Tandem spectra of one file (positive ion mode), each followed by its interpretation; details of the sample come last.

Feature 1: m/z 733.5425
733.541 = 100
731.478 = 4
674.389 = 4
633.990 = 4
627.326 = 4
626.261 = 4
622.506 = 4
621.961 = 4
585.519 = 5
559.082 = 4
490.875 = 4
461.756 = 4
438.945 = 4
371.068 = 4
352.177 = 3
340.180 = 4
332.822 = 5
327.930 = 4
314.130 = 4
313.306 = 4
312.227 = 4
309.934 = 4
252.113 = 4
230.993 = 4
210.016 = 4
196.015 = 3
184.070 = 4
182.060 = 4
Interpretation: Best ion formula, uncertain: C39H78N2O8P+. This scan alone may not settle the call. RT 11.7 min.

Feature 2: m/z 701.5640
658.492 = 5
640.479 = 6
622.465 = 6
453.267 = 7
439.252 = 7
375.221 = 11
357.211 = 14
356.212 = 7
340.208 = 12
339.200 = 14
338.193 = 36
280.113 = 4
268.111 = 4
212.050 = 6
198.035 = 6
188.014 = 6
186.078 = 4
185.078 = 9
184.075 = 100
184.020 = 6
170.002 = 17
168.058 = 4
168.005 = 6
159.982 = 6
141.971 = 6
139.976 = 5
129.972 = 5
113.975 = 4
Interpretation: Best ion formula, uncertain: C39H78N2O6P+. This scan alone may not settle the call. RT 12.2 min.
Peak formulas, by exact mass: 168.005: C3H7NO5P+ | 184.075: C12H10NO+

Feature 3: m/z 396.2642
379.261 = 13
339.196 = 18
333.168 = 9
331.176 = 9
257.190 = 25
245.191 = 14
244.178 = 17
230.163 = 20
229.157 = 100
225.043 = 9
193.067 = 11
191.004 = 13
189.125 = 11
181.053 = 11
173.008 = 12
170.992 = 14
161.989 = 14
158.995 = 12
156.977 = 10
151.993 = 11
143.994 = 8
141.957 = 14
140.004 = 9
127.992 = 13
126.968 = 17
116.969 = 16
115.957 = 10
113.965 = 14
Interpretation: Best ion formula, uncertain: C24H34N3O2+. RT 12.0 min.
Peak formulas, by exact mass: 229.157: C16H21O+ | 244.178: C15H22N3+ | 245.191: C17H25O+ | 257.190: C18H25O+

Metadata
Species: Homo sapiens
Instrument: maXis
Preparation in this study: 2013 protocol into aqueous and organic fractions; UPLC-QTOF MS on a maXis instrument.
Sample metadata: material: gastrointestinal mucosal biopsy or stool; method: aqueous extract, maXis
Dataset: Human dataset
